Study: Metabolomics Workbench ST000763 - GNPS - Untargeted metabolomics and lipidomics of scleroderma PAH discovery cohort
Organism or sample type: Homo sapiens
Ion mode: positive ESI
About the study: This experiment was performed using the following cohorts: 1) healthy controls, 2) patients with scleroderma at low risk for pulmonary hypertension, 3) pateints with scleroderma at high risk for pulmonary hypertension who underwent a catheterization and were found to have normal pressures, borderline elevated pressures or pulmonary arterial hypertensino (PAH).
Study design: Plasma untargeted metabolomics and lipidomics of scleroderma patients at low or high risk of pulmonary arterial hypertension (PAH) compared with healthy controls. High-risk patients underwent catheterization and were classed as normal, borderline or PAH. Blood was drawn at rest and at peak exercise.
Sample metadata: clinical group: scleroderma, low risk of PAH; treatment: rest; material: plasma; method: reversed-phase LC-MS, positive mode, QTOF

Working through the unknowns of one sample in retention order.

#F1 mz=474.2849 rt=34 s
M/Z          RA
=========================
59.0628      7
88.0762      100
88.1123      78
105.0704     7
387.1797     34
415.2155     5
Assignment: Formula candidates: C27H40NO6+ (score 0.63, explains 86%). If C27H40NO6+: fragments: 387.1797 C22H27O6+, 105.0704 C8H9+, 88.1123 C5H14N+, 88.0762 C4H10NO+.

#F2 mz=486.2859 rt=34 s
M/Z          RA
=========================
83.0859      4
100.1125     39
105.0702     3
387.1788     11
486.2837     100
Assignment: Small ions: 105.0702 C8H9+, 100.1125 C6H14N+, 83.0859 C6H11+. Formula candidates: C28H40NO6+ (score 0.31, explains 89%).

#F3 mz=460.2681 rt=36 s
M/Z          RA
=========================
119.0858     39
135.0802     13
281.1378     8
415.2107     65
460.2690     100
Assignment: Tentative composition C26H38NO6+.
Fragment ions: 119.0858 C9H11+; 135.0802 C9H11O+; 281.1378 C15H21O5+; 415.2107 C24H31O6+ (loss of C2H7N); 460.2690 C26H38NO6+ precursor

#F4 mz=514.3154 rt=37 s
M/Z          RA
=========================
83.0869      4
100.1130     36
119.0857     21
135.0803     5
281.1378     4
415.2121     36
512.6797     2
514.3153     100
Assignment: Small ions: 119.0857 C9H11+, 100.1130 C6H14N+. Formula candidates: C30H44NO6+ (score 0.39, explains 84%).

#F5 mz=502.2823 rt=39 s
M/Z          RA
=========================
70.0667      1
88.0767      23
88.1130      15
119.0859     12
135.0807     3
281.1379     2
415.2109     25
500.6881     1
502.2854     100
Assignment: Small ions: 119.0859 C9H11+, 88.1130 C5H14N+, 88.0767 C4H10NO+. Formula candidates: C28H40NO7+ (score 0.16, explains 91%).

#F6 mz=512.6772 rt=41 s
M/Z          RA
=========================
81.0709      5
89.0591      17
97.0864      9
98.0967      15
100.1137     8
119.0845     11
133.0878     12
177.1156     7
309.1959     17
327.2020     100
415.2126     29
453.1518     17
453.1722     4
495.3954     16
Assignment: Small ions: 98.0967 C6H12N+, 89.0591 C4H9O2+. Commonly read as 89.0591 (polyethylene glycol unit), though other structures fit.

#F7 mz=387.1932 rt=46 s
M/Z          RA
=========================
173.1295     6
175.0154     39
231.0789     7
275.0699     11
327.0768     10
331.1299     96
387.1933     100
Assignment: Tentative composition C19H32O6P+.
Fragment ions: 175.0154 C6H8O4P+; 231.0789 C10H16O4P+; 331.1299 C15H24O6P+ (loss of C4H8); 387.1933 C19H32O6P+ precursor
Chance of each structure for C19H31O6P [M+H]+: CC(C)(C)c1ccc(OP2(=O)OCC(CO)(CO)CO2)c(C(C)(C)C)c1 (in silico) 0.18; something else 0.82

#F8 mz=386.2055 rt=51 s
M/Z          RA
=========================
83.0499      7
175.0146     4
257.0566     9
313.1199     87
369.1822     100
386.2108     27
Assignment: Tentative composition C19H33NO5P+.
Fragment ions: 83.0499 C5H7O+; 175.0146 C6H8O4P+; 257.0566 C11H14O5P+; 313.1199 C15H22O5P+ (loss of C4H11N); 369.1822 C19H30O5P+ (loss of NH3); 386.2108 C19H33NO5P+ precursor

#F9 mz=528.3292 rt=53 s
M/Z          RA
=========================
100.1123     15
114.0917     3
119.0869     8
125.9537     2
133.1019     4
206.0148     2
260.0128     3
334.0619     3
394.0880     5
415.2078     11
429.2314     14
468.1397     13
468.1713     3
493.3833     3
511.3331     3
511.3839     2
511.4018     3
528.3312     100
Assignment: Small ions: 133.1019 C10H13+, 100.1123 C6H14N+.

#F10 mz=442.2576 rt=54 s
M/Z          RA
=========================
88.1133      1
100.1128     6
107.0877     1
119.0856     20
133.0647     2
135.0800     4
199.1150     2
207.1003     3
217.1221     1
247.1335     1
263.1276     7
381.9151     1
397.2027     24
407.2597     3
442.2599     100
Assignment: Tentative composition C26H36NO5+.
Fragment ions: 100.1128 C6H14N+; 119.0856 C9H11+; 133.0647 C9H9O+; 135.0800 C9H11O+; 207.1003 C12H15O3+; 217.1221 C14H17O2+; 247.1335 C15H19O3+; 263.1276 C15H19O4+; 397.2027 C24H29O5+ (loss of C2H7N); 442.2599 C26H36NO5+ precursor

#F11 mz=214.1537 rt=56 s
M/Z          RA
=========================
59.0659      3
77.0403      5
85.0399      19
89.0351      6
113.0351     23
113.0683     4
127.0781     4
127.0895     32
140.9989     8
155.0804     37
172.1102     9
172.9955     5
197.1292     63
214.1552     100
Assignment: Tentative composition C10H20N3O2+.
Fragment ions: 85.0399 C3H5N2O+; 89.0351 C2H5N2O2+; 113.0351 C4H5N2O2+; 155.0804 C7H11N2O2+ (loss of C3H9N); 197.1292 C10H17N2O2+ (loss of NH3); 214.1552 C10H20N3O2+ precursor

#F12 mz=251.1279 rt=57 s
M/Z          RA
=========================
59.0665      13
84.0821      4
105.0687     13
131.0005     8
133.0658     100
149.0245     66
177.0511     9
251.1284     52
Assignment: Ion C14H19O4+, likely [M+H]+ of C14H18O4; structure open. A better scan would help confirm this.
Fragment ions: 105.0687 C8H9+; 133.0658 C9H9O+; 251.1284 C14H19O4+ precursor
Chance of each structure for C14H18O4 [M+H]+: 2-methylpropanoyloxymethyl 4-ethylbenzoate, CCc1ccc(C(=O)OCOC(=O)C(C)C)cc1 0.13; something else 0.87

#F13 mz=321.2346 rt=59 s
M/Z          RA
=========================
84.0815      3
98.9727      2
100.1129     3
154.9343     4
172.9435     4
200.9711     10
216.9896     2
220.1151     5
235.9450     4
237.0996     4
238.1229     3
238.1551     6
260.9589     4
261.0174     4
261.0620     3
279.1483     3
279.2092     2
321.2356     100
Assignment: Small ions: 100.1129 C6H14N+, 84.0815 C5H10N+. Commonly read as 84.0815 (lysine or pipecolate immonium), though other structures fit.

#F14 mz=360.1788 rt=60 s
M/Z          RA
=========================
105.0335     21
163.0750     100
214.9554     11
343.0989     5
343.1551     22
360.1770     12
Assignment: Tentatively Di(propylene glycol) dibenzoate, CC(COCC(C)OC(=O)c1ccccc1)OC(=O)c1ccccc1 or a related isomer (C20H22O5, [M+NH4]+).
Fragment ions: 105.0335 C7H5O+; 163.0750 C10H11O2+; 343.1551 C20H23O5+ (loss of NH3); 360.1770 C20H26NO5+ precursor
Chance of each structure for C20H22O5 [M+NH4]+: Di(propylene glycol) dibenzoate, CC(COCC(C)OC(=O)c1ccccc1)OC(=O)c1ccccc1 0.40; 3-(3-benzoyloxypropoxy)propyl benzoate, O=C(OCCCOCCCOC(=O)c1ccccc1)c1ccccc1 0.08; 2-(2-benzoyloxypropoxy)propyl benzoate, CC(COC(=O)c1ccccc1)OCC(C)OC(=O)c1ccccc1 0.04; 2-(1-benzoyloxypropan-2-yloxy)propyl benzoate, CC(COC(=O)c1ccccc1)OC(C)COC(=O)c1ccccc1 0.03; something else 0.45

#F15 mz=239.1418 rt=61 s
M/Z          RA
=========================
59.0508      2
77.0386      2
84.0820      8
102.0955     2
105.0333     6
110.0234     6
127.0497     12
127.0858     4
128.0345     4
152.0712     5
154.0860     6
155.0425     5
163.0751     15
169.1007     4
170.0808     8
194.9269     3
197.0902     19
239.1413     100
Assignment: Small ions: 84.0820 C5H10N+, 77.0386 C6H5+. Commonly read as 84.0820 (lysine or pipecolate immonium), though other structures fit.

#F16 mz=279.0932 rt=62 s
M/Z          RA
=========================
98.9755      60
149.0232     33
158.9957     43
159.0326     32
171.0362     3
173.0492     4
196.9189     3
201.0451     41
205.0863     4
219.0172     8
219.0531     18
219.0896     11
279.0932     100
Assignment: The ion is C18H16OP+. Some main peaks are unassigned, so the spectrum may be mixed.

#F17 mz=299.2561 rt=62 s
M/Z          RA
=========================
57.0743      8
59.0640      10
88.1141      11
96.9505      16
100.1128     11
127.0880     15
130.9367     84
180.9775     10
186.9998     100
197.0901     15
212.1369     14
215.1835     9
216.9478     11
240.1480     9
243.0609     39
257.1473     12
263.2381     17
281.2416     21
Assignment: The ion is C18H35O3+. A better scan would help confirm this. Some main peaks are unassigned, so the spectrum may be mixed.

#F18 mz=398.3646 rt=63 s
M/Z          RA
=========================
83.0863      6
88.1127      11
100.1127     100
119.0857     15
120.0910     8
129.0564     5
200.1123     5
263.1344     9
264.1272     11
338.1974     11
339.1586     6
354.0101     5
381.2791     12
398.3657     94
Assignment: Tentative composition C24H48NO3+.
Fragment ions: 83.0863 C6H11+; 88.1127 C5H14N+; 100.1127 C6H14N+; 119.0857 C9H11+; 398.3657 C24H48NO3+ precursor

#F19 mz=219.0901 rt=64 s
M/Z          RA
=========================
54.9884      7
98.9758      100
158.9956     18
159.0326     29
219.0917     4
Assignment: Reads as metal adduct ion.

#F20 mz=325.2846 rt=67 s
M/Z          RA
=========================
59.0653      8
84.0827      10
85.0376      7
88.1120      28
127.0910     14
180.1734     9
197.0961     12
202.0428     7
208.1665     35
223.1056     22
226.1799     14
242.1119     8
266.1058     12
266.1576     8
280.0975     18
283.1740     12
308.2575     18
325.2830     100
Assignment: Precursor loses NH3 to 308.2575. Small ions: 88.1120 C5H14N+.

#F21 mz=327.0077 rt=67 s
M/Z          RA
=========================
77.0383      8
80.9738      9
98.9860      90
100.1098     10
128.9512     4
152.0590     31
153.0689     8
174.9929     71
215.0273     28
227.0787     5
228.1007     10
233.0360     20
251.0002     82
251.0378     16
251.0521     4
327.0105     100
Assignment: Ion C9H19Cl3O4P+, likely [M+H]+ of C9H18Cl3O4P; structure open.

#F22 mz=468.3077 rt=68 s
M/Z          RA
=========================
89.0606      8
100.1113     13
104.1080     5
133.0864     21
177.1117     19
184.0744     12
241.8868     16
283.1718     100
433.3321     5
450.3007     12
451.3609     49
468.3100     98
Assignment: The ion is C22H47NO7P+. A better scan would help confirm this.

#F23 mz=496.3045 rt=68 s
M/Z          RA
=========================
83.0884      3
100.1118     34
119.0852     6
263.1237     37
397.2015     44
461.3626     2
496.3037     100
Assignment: Small ions: 119.0852 C9H11+, 100.1118 C6H14N+.

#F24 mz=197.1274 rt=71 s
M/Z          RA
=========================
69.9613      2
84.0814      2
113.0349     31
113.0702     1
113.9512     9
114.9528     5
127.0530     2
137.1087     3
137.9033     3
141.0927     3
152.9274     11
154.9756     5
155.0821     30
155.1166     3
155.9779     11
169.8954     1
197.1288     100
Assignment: Tentative composition C10H17N2O2+. A better scan would help confirm this.
Fragment ions: 84.0814 C5H10N+; 113.0349 C4H5N2O2+ (loss of C6H12); 113.0702 C5H9N2O+ (loss of C5H8O); 155.0821 C7H11N2O2+ (loss of C3H6); 155.1166 C8H15N2O+ (loss of C2H2O); 197.1288 C10H17N2O2+ precursor

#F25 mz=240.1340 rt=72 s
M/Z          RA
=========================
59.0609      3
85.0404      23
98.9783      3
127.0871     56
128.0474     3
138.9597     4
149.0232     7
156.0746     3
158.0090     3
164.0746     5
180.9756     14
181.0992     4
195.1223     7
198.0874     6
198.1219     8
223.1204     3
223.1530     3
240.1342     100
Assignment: Precursor loses C3H6 to 198.0874. Small ions: 127.0871 C6H11N2O+, 85.0404 C3H5N2O+, 59.0609 C2H7N2+. Formula candidates: C11H18N3O3+ (score 0.43, explains 36%).
